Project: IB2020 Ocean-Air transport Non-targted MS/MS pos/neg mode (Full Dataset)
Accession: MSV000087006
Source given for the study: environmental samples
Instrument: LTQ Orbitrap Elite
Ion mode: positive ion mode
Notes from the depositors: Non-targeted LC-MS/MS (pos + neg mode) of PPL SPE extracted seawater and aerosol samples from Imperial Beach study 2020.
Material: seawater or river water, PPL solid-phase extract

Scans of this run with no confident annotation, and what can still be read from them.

Spectrum(SpectrumId="F1", RtSec=387, Precursor=425.3089, Charge="1+", peaks=[(117.0901, 100, "C6H13O2+"), (59.0486, 90, "C3H7O+"), (393.1476, 39), (407.3412, 30), (393.0578, 30), (407.2144, 27), (231.1004, 25), (139.1100, 25, "C9H15O+"), (175.1317, 24, "C9H19O3+"), (379.1855, 21)])
-> Likely PPG (7), CC(O)COC(C)COC(C)COC(C)COC(C)COC(C)COC(C)CO (C21H44O8, [M+H]+). Likely class: Organooxygen compounds. (p = 0.82).
Possible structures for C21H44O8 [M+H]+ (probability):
- PPG (7), CC(O)COC(C)COC(C)COC(C)COC(C)COC(C)COC(C)CO: 0.82
- CC(O)COCC(C)OCC(C)OCC(C)OCC(C)OCC(C)OCC(C)O: 0.05
- other: 0.13

Spectrum(SpectrumId="F2", RtSec=388, Precursor=442.3354, Charge="1+", peaks=[(117.0900, 100, "C6H13O2+"), (59.0485, 62, "C3H7O+"), (175.1316, 36, "C9H19O3+"), (117.0537, 21, "C5H9O3+"), (233.1734, 11, "C12H25O4+"), (131.0695, 10, "C6H11O3+"), (115.0744, 9, "C6H11O2+"), (424.1711, 6), (406.2113, 6), (99.0796, 6, "C6H11O+")])
-> Likely PPG (7), CC(O)COC(C)COC(C)COC(C)COC(C)COC(C)COC(C)CO (C21H44O8, [M+NH4]+). Likely class: Organooxygen compounds. (p = 0.82).
Possible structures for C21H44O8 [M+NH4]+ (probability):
- PPG (7), CC(O)COC(C)COC(C)COC(C)COC(C)COC(C)COC(C)CO: 0.82
- CC(O)COCC(C)OCC(C)OCC(C)OCC(C)OCC(C)OCC(C)O: 0.03
- other: 0.15

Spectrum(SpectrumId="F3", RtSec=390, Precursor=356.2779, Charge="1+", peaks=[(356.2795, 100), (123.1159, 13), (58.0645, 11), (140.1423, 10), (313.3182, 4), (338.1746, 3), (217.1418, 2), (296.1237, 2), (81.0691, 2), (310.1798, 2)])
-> Ranked ion formulas (unconfirmed): C20H38NO4+ (score 0.80, explains 49%). Under C20H38NO4+: peaks explained: 217.1418 C11H21O4+, 140.1423 C9H18N+, 123.1159 C9H15+, 81.0691 C6H9+, 58.0645 C3H8N+.

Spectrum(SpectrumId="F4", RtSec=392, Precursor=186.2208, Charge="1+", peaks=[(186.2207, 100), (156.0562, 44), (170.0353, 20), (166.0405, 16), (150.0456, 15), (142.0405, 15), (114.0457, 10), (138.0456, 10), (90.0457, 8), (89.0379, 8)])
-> Unassigned.

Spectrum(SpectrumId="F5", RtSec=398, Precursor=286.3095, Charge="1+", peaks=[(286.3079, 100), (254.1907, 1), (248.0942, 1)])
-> Best ion formula, uncertain: C18H40NO+. A better scan would help confirm this.

Spectrum(SpectrumId="F6", RtSec=403, Precursor=623.3781, Charge="1+", peaks=[(498.2931, 100, "C28H40N3O5+"), (373.2097, 31, "C21H29N2O4+"), (499.2964, 23), (623.3824, 23, "precursor"), (374.2135, 5), (317.1837, 2), (180.1010, 2), (194.1171, 1), (372.2027, 1), (126.0901, 1)])
-> Best ion formula, uncertain: C35H51N4O6+. (p = 0.57)

Spectrum(SpectrumId="F7", RtSec=403, Precursor=277.0767, Charge="1+", peaks=[(277.0768, 100, "precursor"), (165.0688, 52, "C13H9+"), (242.1075, 14, "C19H14+•"), (241.0999, 11, "C19H13+"), (199.0297, 7, "C13H8Cl+"), (217.1206, 7), (217.0843, 5), (231.1356, 4), (245.1152, 4), (259.1309, 4)])
-> Tentatively (2-Chlorophenyl)diphenylmethanol, OC(c1ccccc1)(c1ccccc1)c1ccccc1Cl (C19H15ClO, [M+H-H2O]+). Likely class: Triphenyl compounds. (p = 0.67).
Possible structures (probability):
- (2-Chlorophenyl)diphenylmethanol, OC(c1ccccc1)(c1ccccc1)c1ccccc1Cl as [M+H-H2O]+: 0.67
- (4-chlorophenyl)-diphenylmethanol, OC(c1ccccc1)(c1ccccc1)c1ccc(Cl)cc1 as [M+H-H2O]+: 0.07
- 9-(2-chlorophenyl)-9H-fluorene, Clc1ccccc1C1c2ccccc2-c2ccccc21 as [M+H]+: 0.07
- other: 0.19

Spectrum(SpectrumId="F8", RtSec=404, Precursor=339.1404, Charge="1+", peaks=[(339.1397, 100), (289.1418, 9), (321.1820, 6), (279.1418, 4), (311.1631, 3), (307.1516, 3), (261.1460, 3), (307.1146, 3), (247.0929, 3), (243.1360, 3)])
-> Mass differences fit CH4O to 307.1146.

Spectrum(SpectrumId="F9", RtSec=405, Precursor=524.2625, Charge="1+", peaks=[(524.2611, 100, "precursor"), (436.2455, 19, "C27H34NO4+"), (420.2509, 16, "C27H34NO3+"), (464.2403, 6, "C28H34NO5+"), (394.2354, 6, "C25H32NO3+"), (437.2489, 5), (421.2542, 4), (465.2442, 2), (395.2390, 2)])
-> Best ion formula, uncertain: C30H38NO7+. (p = 0.69)

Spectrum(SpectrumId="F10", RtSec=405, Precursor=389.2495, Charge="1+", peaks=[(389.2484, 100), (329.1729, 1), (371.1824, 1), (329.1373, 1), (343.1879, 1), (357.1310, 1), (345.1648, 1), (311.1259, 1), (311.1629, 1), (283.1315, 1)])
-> The ion is C18H38NaO7+. Another ion of the same compound would help confirm this.

Spectrum(SpectrumId="F11", RtSec=407, Precursor=318.2776, Charge="1+", peaks=[(318.2757, 100, "precursor"), (226.2152, 12, "C14H28NO+"), (91.0535, 5, "C7H7+"), (258.1095, 1), (286.1054, 1), (300.1601, 1), (258.1508, 1), (136.1114, 1, "C9H14N+"), (286.1421, 1)])
-> C21H36NO+; most likely C21H36NO as [M]+. No structure assigned. Likely class: Benzene and substituted derivatives. (p = 0.88).
Possible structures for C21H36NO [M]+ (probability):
- CC(=O)CCCCCCCCCC[N+](C)(C)Cc1ccccc1 (in silico): 0.23
- other: 0.77

Spectrum(SpectrumId="F12", RtSec=409, Precursor=559.3720, Charge="1+", peaks=[(559.3699, 100, "precursor"), (541.3599, 19, "C32H49N2O5+"), (126.0210, 7), (404.2801, 5), (406.2801, 5, "C23H38N2O4+•"), (128.0171, 4), (515.2184, 2), (279.2672, 2, "C19H35O+"), (527.1743, 2), (145.1012, 2, "C11H13+")])
-> Best ion formula, uncertain: C32H51N2O6+. A better scan would help confirm this. (p = 0.78).
Possible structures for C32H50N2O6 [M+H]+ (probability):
- CC1(C)CC(C(CC(=O)O)NC(=O)CON=C2C=C3CCC4C(CCC5(C)C4CCC5(C)O)C3(C)CC2)CCO1: 0.12
- CC1CCC2(OC1)OC1CC3C4CCC5CC(NC(=O)CC(=O)NCCO)CCC5(C)C4CC(=O)C3(C)C1C2C: 0.07
- other: 0.81

Spectrum(SpectrumId="F13", RtSec=411, Precursor=555.2742, Charge="1+", peaks=[(126.0208, 100, "C2H8NO3S+"), (402.2639, 71, "C21H40NO4S+"), (277.2504, 41, "C19H33O+"), (278.1396, 27, "C12H24NO4S+"), (290.1396, 20, "C13H24NO4S+"), (259.2399, 18, "C19H31+"), (264.1244, 13, "C11H22NO4S+"), (320.1869, 13, "C15H30NO4S+"), (384.2532, 11, "C21H38NO3S+"), (412.2482, 9, "C22H38NO4S+")])
-> C24H47N2O8S2+; most likely C24H46N2O8S2 as [M+H]+. No structure assigned. (p = 0.75)

Spectrum(SpectrumId="F14", RtSec=412, Precursor=328.3196, Charge="1+", peaks=[(328.3185, 100, "precursor"), (143.1056, 14, "C8H15O2+"), (125.0952, 5, "C8H13O+"), (99.0432, 3, "C5H7O2+"), (186.2204, 3, "C12H28N+"), (296.0983, 3), (155.1422, 2, "C10H19O+"), (127.1110, 2, "C8H15O+"), (269.1735, 1), (158.1164, 1, "C8H16NO2+")])
-> Best ion formula, uncertain: C20H42NO2+. (p = 0.64)

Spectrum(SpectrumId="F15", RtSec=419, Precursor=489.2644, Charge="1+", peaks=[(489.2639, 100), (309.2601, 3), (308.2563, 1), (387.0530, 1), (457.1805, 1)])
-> Best ion formula, uncertain: C22H42NaO10+. Another ion of the same compound would help confirm this.

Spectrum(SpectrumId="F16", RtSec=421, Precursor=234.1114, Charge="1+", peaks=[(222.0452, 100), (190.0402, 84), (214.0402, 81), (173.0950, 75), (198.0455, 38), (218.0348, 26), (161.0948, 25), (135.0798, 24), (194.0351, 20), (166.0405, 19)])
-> The ion is C13H16NO3+. A better scan would help confirm this.

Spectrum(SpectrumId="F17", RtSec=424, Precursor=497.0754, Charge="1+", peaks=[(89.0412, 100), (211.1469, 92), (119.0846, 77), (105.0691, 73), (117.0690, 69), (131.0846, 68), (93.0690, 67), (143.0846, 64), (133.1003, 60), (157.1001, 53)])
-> Small ions: 157.1001 C12H13+, 143.0846 C11H11+, 133.1003 C10H13+, 131.0846 C10H11+, 119.0846 C9H11+, 117.0690 C9H9+, 105.0691 C8H9+, 93.0690 C7H9+.

Spectrum(SpectrumId="F18", RtSec=424, Precursor=533.2911, Charge="1+", peaks=[(533.2914, 100, "precursor"), (461.2686, 17, "C21H42NaO9+"), (389.2494, 2, "C18H38NaO7+"), (489.2041, 1), (515.2192, 1), (435.7359, 1), (497.2246, 1), (137.8431, 1), (67.8804, 1), (205.8467, 1)])
-> C24H46NaO11+; most likely C24H46O11 as [M+Na]+. No structure assigned. A better scan would help confirm this. (p = 0.90)

Spectrum(SpectrumId="F19", RtSec=428, Precursor=500.3772, Charge="1+", peaks=[(117.0902, 100, "C6H13O2+"), (59.0486, 67, "C3H7O+"), (175.1318, 31, "C9H19O3+"), (117.0538, 13, "C5H9O3+"), (131.0692, 12, "C6H11O3+"), (115.0747, 8, "C6H11O2+"), (73.0643, 8, "C4H9O+"), (99.0430, 7, "C5H7O2+"), (233.1735, 7, "C12H25O4+"), (145.0855, 6, "C7H13O3+")])
-> Likely PPG (8), CC(O)COC(C)COC(C)COC(C)COC(C)COC(C)COC(C)COC(C)CO (C24H50O9, [M+NH4]+). Likely class: Organooxygen compounds. (p = 0.86).
Possible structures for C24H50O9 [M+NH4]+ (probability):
- PPG (8), CC(O)COC(C)COC(C)COC(C)COC(C)COC(C)COC(C)COC(C)CO: 0.86
- other: 0.14

Spectrum(SpectrumId="F20", RtSec=433, Precursor=519.3114, Charge="1+", peaks=[(519.3125, 100, "precursor"), (447.2903, 23, "C21H44NaO8+"), (448.2955, 1), (501.2459, 1), (487.1929, 1), (475.2264, 1), (205.1169, 1), (193.0800, 1), (443.2019, 1), (455.2035, 1)])
-> Tentatively CCCCCCCOCCOCCOCCOCCOCCOCCOCCOCCC(=O)O (C24H48O10, [M+Na]+). (p = 0.63).
Possible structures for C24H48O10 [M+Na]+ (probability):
- CCCCCCCOCCOCCOCCOCCOCCOCCOCCOCCC(=O)O: 0.63
- CC(O)COC(C)COC(C)COC(C)COC(C)COC(C)COC(C)COCCC(=O)O: 0.05
- other: 0.32

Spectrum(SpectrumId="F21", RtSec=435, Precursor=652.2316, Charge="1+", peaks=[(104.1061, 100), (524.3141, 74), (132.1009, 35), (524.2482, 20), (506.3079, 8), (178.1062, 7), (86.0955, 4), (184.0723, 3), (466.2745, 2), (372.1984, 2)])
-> Small ions: 132.1009 C6H14NO2+, 104.1061 C5H14NO+.

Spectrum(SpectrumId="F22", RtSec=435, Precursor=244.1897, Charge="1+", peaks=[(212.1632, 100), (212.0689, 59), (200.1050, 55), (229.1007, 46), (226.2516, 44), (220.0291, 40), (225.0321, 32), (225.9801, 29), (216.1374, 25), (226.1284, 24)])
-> Best ion formula, uncertain: C13H26NO3+.

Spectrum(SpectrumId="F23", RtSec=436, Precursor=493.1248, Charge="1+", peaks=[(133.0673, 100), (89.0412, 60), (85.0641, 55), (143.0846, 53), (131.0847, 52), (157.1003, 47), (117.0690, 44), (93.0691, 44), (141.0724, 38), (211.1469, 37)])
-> Small ions: 157.1003 C12H13+, 143.0846 C11H11+, 131.0847 C10H11+, 117.0690 C9H9+, 93.0691 C7H9+, 85.0641 C5H9O+.

Spectrum(SpectrumId="F24", RtSec=437, Precursor=343.1866, Charge="1+", peaks=[(143.0094, 100, "C2H8O5P+"), (243.0977, 64, "C8H20O6P+"), (98.9832, 48, "H4O4P+"), (101.0953, 46, "C6H13O+"), (199.0718, 43, "C6H16O5P+"), (83.0847, 39, "C6H11+"), (325.2125, 38), (283.1312, 37), (325.1786, 33), (124.9988, 30, "C2H6O4P+")])
-> Tentatively bis(2-butoxyethyl) 2-hydroxyethyl phosphate, CCCCOCCOP(=O)(OCCO)OCCOCCCC (C14H31O7P, [M+H]+). A better scan would help confirm this. (p = 0.65).
Possible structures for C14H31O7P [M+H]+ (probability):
- bis(2-butoxyethyl) 2-hydroxyethyl phosphate, CCCCOCCOP(=O)(OCCO)OCCOCCCC: 0.65
- other: 0.35

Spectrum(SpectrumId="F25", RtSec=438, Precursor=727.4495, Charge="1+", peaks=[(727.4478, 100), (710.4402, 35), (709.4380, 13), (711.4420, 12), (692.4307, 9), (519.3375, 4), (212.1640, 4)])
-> Best ion formula, uncertain: C41H63N2O9+. A better scan would help confirm this.

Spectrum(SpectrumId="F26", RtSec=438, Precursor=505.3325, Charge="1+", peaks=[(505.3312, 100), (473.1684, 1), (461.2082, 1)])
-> The ion is C24H50NaO9+. Another ion of the same compound would help confirm this.

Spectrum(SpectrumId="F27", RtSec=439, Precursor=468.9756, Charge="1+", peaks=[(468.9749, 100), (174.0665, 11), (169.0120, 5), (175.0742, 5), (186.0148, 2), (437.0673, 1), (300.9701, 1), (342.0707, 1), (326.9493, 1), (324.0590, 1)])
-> No confident match or formula.

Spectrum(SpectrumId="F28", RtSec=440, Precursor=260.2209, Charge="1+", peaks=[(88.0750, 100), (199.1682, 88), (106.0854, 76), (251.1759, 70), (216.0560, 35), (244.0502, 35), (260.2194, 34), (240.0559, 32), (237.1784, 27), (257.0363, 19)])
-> The ion is C14H30NO3+. A better scan would help confirm this.

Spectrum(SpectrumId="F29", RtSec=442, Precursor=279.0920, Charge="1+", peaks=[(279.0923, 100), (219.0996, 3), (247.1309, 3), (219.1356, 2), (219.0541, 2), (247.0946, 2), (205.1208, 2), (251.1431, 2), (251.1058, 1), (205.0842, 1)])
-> Unassigned.

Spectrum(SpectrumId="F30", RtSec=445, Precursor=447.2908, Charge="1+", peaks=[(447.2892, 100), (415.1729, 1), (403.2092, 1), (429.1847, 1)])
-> The ion is C21H44NaO8+. Another ion of the same compound would help confirm this.
